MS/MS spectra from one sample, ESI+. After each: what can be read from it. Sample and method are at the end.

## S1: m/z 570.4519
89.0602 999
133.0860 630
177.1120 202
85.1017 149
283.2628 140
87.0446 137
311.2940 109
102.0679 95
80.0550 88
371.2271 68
Fragments with one fitting formula: 89.0602 C4H9O2+, 87.0446 C4H7O2+, 85.1017 C6H13+. No confident formula. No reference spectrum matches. Observed at 5.6 min.

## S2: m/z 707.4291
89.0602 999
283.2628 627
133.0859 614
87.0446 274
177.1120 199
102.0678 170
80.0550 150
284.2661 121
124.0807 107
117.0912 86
Fragments with one fitting formula: 117.0912 C6H13O2+, 89.0602 C4H9O2+, 87.0446 C4H7O2+. No confident formula. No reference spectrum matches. Observed at 5.4 min.

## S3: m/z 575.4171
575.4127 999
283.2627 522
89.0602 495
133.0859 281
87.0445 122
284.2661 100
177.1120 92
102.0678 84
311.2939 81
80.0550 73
Fragments with one fitting formula: 89.0602 C4H9O2+, 87.0445 C4H7O2+. Candidate ion formulas, none certain: C31H59O9+ 0.22. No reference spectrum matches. Observed at 5.6 min.

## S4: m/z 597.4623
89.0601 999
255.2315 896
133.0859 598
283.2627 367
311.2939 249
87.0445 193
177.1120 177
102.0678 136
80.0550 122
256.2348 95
Fragments with one fitting formula: 89.0601 C4H9O2+, 87.0445 C4H7O2+. No confident formula. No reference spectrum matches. Observed at 5.6 min.

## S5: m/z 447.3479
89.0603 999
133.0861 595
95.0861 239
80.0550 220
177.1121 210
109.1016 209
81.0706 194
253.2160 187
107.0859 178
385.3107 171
Fragments with one fitting formula: 109.1016 C8H13+, 107.0859 C8H11+, 95.0861 C7H11+, 89.0603 C4H9O2+, 81.0706 C6H9+. No confident formula. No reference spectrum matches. Observed at 5.5 min.

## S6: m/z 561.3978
561.3970 999 precursor
89.0602 142 C4H9O2+
133.0859 76
283.2627 74 C18H35O2+
80.0550 37
87.0446 36 C4H7O2+
102.0679 36
177.1120 23
124.0807 19
311.2940 18 C20H39O2+
[M+Na]+ of C28H58O9; a weak lead is Octaethylene glycol monododecyl ether, CCCCCCCCCCCCOCCOCCOCCOCCOCCOCCOCCOCCO or something close to it. Class: Organooxygen compounds. This ion alone may not settle the call. Observed at 5.5 min.

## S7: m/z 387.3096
75.0447 999 C3H7O2+
95.0860 788 C7H11+
109.1015 472 C8H13+
81.0705 470 C6H9+
131.0704 445 C6H11O3+
85.1017 408 C6H13+
83.0861 397 C6H11+
239.2368 325 C16H31O+ loss of C6H12O4
97.1016 262 C7H13+
123.1171 218 C9H15+
Ion C22H43O5+, likely [M+H]+ of C22H42O5; structure open. Observed at 5.6 min.
Candidates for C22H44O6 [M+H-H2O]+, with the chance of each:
- [3-(2,3-dihydroxypropoxy)-2-hydroxypropyl] hexadecanoate, CCCCCCCCCCCCCCCC(=O)OCC(O)COCC(O)CO: 0.05
- something else: 0.95

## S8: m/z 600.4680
89.0602 999 C4H9O2+
133.0859 580
311.2940 335 C20H39O2+
87.0446 232 C4H7O2+
102.0679 220
80.0550 198
177.1120 167
124.0807 121
312.2973 73
283.2627 70 C18H35O2+
Likely Polidocanol, CCCCCCCCCCCCOCCOCCOCCOCCOCCOCCOCCOCCOCCO or a close isomer (C30H62O10, [M+NH4]+). Observed at 5.5 min.
Candidates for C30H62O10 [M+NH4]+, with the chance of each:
- Polidocanol, CCCCCCCCCCCCOCCOCCOCCOCCOCCOCCOCCOCCOCCO: 0.78
- CCCCCCCCCCCCC(O)COCCOCCOCCOCCOCCOCCOCCOCCO: 0.03
- something else: 0.19

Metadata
Organism listed for the study: Homo sapiens
Mass spectrometer: Q Exactive
Preparation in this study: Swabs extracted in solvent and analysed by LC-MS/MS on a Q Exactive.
Sample metadata: material: car surface swab; area: driver
Project: MS Group 3 through 3
